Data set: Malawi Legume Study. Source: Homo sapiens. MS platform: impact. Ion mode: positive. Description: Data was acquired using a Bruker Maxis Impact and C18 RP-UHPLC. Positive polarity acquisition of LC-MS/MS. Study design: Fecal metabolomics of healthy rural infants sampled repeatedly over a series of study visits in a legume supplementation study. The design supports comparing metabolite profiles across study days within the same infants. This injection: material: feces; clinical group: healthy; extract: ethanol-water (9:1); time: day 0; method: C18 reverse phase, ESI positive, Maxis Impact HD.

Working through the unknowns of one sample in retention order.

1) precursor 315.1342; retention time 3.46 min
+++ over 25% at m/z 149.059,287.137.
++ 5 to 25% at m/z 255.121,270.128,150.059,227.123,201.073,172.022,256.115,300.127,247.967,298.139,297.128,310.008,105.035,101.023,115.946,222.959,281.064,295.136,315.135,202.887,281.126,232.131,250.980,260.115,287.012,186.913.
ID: C17H19N2O4+; most likely C17H18N2O4 as [M+H]+. No structure assigned.

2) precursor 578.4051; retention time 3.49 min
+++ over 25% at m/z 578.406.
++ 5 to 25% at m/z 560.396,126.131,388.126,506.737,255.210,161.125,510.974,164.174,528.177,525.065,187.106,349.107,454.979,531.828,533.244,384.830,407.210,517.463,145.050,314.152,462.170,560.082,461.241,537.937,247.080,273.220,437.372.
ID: Precursor loses H2O to 560.396. Best ion formula, uncertain: C33H56NO7+.

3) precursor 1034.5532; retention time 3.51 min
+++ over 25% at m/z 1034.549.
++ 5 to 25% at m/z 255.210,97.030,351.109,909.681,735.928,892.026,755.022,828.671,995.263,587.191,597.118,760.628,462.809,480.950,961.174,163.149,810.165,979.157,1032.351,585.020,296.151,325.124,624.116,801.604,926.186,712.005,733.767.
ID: Likely Tomatine, CC1CCC2(NC1)OC1CC3C4CCC5CC(OC6OC(CO)C(OC7OC(CO)C(O)C(OC8OCC(O)C(O)C8O)C7OC7OC(CO)C(O)C(O)C7O)C(O)C6O)CCC5(C)C4CCC3(C)C1C2C or a close isomer (C50H83NO21, [M+H]+).

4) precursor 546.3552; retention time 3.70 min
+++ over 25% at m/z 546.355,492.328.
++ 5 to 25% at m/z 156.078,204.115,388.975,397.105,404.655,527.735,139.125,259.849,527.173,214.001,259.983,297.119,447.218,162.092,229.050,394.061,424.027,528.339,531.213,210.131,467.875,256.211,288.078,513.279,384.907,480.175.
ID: The ion is C30H48N3O6+. This scan alone may not settle the call.

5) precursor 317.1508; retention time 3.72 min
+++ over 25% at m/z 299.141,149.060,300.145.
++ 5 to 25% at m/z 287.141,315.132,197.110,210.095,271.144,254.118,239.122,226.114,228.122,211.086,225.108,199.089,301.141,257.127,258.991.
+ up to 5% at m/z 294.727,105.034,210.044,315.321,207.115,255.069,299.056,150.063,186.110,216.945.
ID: Precursor loses H2O to 299.141, CH2O to 287.141. C17H21N2O4+; most likely C17H20N2O4 as [M+H]+. No structure assigned. Confidence 0.76.

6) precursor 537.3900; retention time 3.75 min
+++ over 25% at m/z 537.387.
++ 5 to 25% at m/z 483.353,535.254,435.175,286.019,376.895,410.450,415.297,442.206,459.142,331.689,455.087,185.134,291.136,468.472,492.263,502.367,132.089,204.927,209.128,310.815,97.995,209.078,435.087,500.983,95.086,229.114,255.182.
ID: The ion is C30H53N2O6+. This scan alone may not settle the call.

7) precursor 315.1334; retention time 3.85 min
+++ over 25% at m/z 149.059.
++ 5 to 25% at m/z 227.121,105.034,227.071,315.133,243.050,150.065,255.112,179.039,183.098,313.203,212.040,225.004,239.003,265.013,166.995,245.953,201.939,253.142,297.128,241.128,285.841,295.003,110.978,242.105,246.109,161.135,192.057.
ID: C17H19N2O4+; most likely C17H18N2O4 as [M+H]+. No structure assigned. Confidence 0.76.

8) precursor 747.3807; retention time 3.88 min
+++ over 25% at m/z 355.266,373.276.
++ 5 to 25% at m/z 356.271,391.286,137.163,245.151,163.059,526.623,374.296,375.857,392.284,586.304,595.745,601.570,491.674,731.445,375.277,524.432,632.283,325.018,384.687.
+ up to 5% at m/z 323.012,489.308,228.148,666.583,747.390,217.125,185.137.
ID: Best ion formula, uncertain: C36H59O16+. Confidence 0.68.

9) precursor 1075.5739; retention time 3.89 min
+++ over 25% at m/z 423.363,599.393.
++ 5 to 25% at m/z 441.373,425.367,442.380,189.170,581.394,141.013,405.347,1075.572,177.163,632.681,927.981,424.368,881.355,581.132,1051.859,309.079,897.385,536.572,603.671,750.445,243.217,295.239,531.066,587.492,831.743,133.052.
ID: Likely CC1OC(OC2CC(C)(C)CC3C4=CCC5C6(C)CCC(OC7OC(C(=O)O)C(O)C(O)C7OC7OC(CO)C(O)C(O)C7OC7OCC(O)C(O)C7O)C(C)(CO)C6CCC5(C)C4(C)CCC23C)C(O)C(O)C1O or a close isomer (C53H86O22, [M+H]+). Confidence 0.74.
Possible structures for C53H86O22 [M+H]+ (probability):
  CC1OC(OC2CC(C)(C)CC3C4=CCC5C6(C)CCC(OC7OC(C(=O)O)C(O)C(O)C7OC7OC(CO)C(O)C(O)C7OC7OCC(O)C(O)C7O)C(C)(CO)C6CCC5(C)C4(C)CCC23C)C(O)C(O)C1O (14%)
  CC1OC(OC2C(OC3C(OC4CCC5(C)C(CCC6(C)C5CC=C5C7CC(C)(C)CC(O)C7(C)CCC56C)C4(C)CO)OC(C(=O)O)C(O)C3O)OC(CO)C(O)C2OC2OCC(O)C(O)C2O)C(O)C(O)C1O (4%)
  not listed (82%)

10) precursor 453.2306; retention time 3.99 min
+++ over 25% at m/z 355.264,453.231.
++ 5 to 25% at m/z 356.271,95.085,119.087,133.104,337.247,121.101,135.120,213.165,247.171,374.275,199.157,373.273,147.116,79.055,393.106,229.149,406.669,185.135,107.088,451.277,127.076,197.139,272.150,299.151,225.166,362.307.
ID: Best ion formula, uncertain: C24H37O6S+. Likely class: Steroids and steroid derivatives. Confidence 0.57.

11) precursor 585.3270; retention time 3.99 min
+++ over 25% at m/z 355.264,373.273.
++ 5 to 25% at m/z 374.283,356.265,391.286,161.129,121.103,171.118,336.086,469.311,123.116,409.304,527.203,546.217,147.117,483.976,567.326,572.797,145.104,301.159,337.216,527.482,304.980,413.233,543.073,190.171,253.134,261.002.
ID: Likely Cholic acid glucuronide, CC(CCC(=O)O)C1CCC2C3C(O)CC4CC(OC5OC(C(=O)O)C(O)C(O)C5O)CCC4(C)C3CC(O)C12C or a close isomer (C30H48O11, [M+H]+). Confidence 0.74.

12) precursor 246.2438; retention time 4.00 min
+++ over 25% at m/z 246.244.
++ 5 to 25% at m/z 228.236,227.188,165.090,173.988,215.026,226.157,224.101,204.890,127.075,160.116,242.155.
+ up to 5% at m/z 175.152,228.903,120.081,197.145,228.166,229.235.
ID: Best ion formula, uncertain: C14H32NO2+. This scan alone may not settle the call.

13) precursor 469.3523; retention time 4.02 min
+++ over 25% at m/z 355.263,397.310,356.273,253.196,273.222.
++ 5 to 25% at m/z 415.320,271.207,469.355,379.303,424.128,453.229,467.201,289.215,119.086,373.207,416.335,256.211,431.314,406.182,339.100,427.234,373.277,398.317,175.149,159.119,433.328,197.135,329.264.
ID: Precursor loses 3 H2O to 415.320. Best ion formula, uncertain: C27H49O6+. Confidence 0.78.
Possible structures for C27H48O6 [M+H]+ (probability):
  CC(CO)CCCC(C)C1C(O)C(O)C2C3C(O)C(O)C4CC(O)CCC4(C)C3CCC12C (22%)
  CC(CO)CCCC(C)C1C(O)C(O)C2C3CC(O)C4(O)CC(O)CCC4(C)C3CCC12C (16%)
  5alpha-cholestane-3beta,4beta,6beta,8,15beta,24-hexaol, CC(C)C(O)CCC(C)C1CC(O)C2C1(C)CCC1C3(C)CCC(O)C(O)C3C(O)CC12O (4%)
  5alpha-cholestane-3beta,6beta,12alpha,16beta,23,24-hexol, CC(C)C(O)C(O)CC(C)C1C(O)CC2C3CC(O)C4CC(O)CCC4(C)C3CC(O)C21C (4%)
  not listed (54%)

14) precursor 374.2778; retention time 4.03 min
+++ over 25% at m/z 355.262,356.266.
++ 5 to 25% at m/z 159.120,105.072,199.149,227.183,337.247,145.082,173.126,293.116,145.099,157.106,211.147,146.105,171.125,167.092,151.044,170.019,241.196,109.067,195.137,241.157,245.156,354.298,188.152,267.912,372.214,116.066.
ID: Ranked ion formulas (unconfirmed): C22H36N3O2+ (score 0.15, explains 39%). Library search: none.

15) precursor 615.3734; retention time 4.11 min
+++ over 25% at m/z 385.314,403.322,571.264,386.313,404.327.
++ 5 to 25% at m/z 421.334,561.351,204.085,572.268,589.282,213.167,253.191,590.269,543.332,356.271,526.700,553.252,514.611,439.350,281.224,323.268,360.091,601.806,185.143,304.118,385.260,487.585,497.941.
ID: Best ion formula, uncertain: C32H55O11+.

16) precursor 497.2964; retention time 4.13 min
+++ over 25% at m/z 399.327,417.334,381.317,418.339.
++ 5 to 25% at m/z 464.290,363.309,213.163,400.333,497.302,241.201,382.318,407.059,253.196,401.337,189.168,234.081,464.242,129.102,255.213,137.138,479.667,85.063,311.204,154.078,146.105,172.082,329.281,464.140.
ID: No formula scored well. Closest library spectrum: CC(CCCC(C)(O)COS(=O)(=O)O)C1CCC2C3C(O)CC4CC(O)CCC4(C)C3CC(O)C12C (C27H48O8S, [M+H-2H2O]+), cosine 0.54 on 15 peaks; too weak to name it.

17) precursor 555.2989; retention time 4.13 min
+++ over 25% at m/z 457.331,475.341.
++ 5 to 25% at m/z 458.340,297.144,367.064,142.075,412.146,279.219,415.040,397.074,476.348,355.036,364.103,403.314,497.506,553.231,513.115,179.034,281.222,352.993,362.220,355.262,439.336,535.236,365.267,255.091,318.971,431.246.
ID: Precursor loses SO3 to 475.341. C27H48NaO8S+; most likely C27H48O8S as [M+Na]+. No structure assigned. This scan alone may not settle the call. Confidence 0.73.

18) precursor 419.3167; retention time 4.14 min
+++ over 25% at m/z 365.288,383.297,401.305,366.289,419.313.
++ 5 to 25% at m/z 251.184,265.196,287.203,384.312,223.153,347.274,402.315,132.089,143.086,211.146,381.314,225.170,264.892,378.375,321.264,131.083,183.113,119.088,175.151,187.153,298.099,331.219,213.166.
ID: Precursor loses H2O to 401.305, 2 H2O to 383.297. The ion is C26H43O4+.

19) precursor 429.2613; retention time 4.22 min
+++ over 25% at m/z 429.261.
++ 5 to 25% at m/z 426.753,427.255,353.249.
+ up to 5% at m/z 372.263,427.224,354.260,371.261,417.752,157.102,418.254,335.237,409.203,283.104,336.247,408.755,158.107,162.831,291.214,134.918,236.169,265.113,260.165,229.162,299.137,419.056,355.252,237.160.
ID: Best ion formula, uncertain: C24H38NaO5+.
